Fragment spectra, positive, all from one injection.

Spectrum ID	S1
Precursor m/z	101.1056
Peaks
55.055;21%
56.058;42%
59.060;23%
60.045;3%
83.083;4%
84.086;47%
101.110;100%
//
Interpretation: Small ions: 59.060 C2H7N2+. No confident formula. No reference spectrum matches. Retention 6 s.

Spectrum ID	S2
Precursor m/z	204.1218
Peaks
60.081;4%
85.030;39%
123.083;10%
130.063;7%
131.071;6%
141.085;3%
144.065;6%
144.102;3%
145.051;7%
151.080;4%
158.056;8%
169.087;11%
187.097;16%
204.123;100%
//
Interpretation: Composition C9H18NO4+; not identified further. Retention 20 s.

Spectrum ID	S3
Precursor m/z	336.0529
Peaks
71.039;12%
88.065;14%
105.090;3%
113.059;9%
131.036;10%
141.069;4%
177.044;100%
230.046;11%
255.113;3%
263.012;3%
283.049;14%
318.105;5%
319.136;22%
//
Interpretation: Reads as metal adduct ion. Estimated probability 0.55. Retention 21 s.

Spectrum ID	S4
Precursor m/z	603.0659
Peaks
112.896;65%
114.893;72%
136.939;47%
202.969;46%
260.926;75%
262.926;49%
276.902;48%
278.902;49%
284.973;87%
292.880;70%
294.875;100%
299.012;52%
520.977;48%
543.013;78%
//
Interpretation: Reads as inorganic or metal-containing ion. A better scan would help confirm this. Estimated probability 0.78. Retention 22 s.

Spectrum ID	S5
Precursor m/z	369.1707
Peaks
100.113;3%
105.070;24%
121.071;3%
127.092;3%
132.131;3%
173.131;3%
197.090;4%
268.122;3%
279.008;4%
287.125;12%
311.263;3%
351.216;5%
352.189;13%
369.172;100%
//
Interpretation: Best ion formula, uncertain: C22H25O5+. A better scan would help confirm this. Retention 31 s.

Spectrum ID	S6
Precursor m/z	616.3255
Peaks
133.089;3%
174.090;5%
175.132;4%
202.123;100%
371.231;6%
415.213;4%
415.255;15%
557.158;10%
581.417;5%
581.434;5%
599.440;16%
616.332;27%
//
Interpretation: Candidate ion formulas, none certain: C37H46NO7+, score 0.15. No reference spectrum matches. Retention 43 s.

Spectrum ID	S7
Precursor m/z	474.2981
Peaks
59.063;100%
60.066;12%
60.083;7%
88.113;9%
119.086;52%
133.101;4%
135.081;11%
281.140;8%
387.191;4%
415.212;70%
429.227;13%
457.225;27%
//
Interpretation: Small ions: 119.086 C9H11+, 88.113 C5H14N+. No confident formula. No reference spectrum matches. Retention 44 s.

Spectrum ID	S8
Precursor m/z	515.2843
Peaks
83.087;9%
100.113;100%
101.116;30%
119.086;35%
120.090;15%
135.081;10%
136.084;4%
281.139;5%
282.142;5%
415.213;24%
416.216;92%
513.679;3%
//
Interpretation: Small ions: 135.081 C9H11O+, 119.086 C9H11+. No confident formula. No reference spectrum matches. Retention 49 s.

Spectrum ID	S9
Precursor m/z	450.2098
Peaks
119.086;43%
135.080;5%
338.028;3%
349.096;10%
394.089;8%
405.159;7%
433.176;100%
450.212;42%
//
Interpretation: Small ions: 119.086 C9H11+. Candidate ion formulas, none certain: C23H32NO8+, score 0.09. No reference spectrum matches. Retention 57 s.

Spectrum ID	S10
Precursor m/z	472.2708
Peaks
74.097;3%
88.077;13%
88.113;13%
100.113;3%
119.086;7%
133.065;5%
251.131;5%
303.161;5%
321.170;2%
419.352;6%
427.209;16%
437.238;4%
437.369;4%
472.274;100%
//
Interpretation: Small ions: 119.086 C9H11+, 100.113 C6H14N+, 74.097 C4H12N+. No confident formula. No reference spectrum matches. Retention 60 s.

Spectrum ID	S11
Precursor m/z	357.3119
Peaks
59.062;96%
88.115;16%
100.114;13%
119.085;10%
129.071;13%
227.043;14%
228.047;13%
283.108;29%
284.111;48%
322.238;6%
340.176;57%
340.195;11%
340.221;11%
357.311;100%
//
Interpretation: Small ions: 129.071 C10H9+, 119.085 C9H11+. No confident formula. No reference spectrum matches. Retention 62 s.

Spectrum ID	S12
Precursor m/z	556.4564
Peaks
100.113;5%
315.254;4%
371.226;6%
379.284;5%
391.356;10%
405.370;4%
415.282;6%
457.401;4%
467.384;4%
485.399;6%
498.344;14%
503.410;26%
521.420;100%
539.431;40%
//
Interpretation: Mass differences fit NH3 to 539.431, H2O + NH3 to 521.420. No confident formula. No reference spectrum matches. Retention 82 s.

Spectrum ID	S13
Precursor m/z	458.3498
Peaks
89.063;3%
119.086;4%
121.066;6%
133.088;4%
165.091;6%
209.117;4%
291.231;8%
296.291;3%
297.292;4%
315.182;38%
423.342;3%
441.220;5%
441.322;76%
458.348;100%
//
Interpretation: Best ion formula, uncertain: C25H48NO6+. Estimated probability 0.67. Retention 87 s.
Possible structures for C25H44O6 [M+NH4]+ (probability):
  CCCCCCCCCc1ccc(OCCOCCOCCOCCOCCO)cc1 (21%)
  CCCCCCC(C)(C)c1ccc(OCCOCCOCCOCCOCCO)cc1 (15%)
  other (64%)
Peaks:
  m/z 119.086 C9H11+
  m/z 121.066 C8H9O+
  m/z 165.091 C10H13O2+
  m/z 209.117 C12H17O3+
  m/z 315.182 C16H27O6+
  m/z 441.322 C25H45O6+
  m/z 458.348 precursor

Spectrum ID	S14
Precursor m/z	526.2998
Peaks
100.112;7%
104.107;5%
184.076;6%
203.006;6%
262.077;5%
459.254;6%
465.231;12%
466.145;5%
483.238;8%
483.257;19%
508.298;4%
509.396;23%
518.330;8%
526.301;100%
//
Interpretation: Small ions: 104.107 C5H14NO+, 100.112 C6H14N+. No confident formula. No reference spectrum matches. Retention 95 s.

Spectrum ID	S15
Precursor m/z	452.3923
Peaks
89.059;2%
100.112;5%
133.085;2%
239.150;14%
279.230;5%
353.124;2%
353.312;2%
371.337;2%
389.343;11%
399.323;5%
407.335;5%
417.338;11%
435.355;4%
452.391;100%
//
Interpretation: Mass differences fit C2H7N to 407.335. Small ions: 100.112 C6H14N+, 89.059 C4H9O2+. No confident formula. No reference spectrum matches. Retention 103 s.

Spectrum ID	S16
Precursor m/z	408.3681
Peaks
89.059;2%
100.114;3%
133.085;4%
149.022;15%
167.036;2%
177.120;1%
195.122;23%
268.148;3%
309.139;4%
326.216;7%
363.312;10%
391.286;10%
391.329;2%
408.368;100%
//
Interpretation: Best ion formula, uncertain: C22H50NO5+. A better scan would help confirm this. Retention 108 s.

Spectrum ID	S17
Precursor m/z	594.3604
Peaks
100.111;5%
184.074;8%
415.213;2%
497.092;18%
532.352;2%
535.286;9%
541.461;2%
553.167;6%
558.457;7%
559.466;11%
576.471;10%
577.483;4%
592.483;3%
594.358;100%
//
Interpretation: Mass differences fit C3H9N to 535.286. Small ions: 100.111 C6H14N+. No confident formula. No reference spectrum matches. Retention 111 s.

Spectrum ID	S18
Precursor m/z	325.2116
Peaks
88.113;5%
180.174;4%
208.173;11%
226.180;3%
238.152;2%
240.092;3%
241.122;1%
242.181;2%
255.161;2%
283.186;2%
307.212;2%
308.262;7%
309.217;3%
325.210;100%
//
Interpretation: No confident formula. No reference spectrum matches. Retention 113 s.

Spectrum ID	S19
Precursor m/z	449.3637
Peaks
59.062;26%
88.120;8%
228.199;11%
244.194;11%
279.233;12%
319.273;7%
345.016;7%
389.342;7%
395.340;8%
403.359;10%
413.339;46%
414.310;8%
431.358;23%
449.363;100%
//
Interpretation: Best ion formula, uncertain: C28H49O4+. A better scan would help confirm this. Retention 115 s.

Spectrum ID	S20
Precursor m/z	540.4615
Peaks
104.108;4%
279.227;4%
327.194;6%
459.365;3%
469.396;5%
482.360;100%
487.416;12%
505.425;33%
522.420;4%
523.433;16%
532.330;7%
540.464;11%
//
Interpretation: Best ion formula, uncertain: C32H62NO5+. Retention 116 s.

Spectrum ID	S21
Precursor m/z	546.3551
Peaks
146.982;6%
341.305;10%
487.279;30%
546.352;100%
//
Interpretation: Probably LPC 18:0, C26H54NO7P, as [M+Na]+. Estimated probability 0.74. Retention 133 s.
Peaks:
  m/z 146.982 C2H5NaO4P+
  m/z 341.305 C21H41O3+
  m/z 487.279 C23H45NaO7P+
  m/z 546.352 precursor

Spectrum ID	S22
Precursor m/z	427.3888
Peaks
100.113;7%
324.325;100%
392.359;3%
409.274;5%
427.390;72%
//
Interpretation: Candidate ion formulas, none certain: C25H51N2O3+, score 0.58. If right, neutral C25H50N2O3, [M+H]+. Under C25H51N2O3+: peaks explained: 324.325 C21H42NO+, 100.113 C6H14N+. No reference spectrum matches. Retention 139 s.

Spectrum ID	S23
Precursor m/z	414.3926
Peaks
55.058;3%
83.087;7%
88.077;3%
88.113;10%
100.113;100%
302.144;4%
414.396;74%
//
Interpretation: Small ions: 100.113 C6H14N+. Candidate ion formulas, none certain: C25H52NO3+, score 0.56. If right, neutral C25H51NO3, [M+H]+. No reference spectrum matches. Retention 146 s.

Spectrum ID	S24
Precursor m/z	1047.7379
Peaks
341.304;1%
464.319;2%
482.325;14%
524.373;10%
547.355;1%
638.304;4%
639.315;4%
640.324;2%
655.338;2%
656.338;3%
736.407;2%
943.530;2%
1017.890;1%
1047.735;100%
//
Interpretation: Best ion formula, uncertain: C52H109N2O14P2+. A better scan would help confirm this. Estimated probability 0.87. Retention 148 s.
Peaks:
  m/z 341.304 C21H41O3+
  m/z 638.304 C25H54NO13P2+
  m/z 640.324 C25H56NO13P2+
  m/z 655.338 C25H57N2O13P2+
  m/z 1047.735 precursor

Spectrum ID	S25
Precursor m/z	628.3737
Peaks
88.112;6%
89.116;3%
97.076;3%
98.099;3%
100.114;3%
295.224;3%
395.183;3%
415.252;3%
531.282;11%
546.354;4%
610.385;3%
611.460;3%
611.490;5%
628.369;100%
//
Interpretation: Small ions: 97.076 C5H9N2+, 88.112 C5H14N+. No confident formula. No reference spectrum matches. Retention 165 s.

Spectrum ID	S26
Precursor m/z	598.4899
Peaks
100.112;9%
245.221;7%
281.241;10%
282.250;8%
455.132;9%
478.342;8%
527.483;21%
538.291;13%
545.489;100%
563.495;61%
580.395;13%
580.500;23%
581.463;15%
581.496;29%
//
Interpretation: Best ion formula, uncertain: C31H68NO9+. A better scan would help confirm this. Retention 175 s.

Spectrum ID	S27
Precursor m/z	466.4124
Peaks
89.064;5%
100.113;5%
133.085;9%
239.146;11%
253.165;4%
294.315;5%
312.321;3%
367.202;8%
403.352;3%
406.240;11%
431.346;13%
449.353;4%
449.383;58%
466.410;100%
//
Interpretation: Small ions: 100.113 C6H14N+. No confident formula. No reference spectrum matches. Retention 180 s.

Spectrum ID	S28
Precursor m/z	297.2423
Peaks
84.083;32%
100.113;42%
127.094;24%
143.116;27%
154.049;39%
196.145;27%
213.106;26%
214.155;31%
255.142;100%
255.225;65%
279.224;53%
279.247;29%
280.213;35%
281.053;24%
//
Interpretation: No confident formula. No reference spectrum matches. Retention 182 s.

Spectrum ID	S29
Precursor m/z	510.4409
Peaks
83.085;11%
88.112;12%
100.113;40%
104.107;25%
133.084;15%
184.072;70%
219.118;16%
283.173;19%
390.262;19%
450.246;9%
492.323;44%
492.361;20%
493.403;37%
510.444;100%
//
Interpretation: Small ions: 104.107 C5H14NO+, 100.113 C6H14N+, 88.112 C5H14N+, 83.085 C6H11+. No confident formula. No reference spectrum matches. Retention 182 s.

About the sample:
Organism or sample type: Homo sapiens
Run details: treatment: peak exercise; method: reversed-phase LC-MS, positive mode, QTOF; material: plasma; clinical group: scleroderma, low risk of PAH
Project: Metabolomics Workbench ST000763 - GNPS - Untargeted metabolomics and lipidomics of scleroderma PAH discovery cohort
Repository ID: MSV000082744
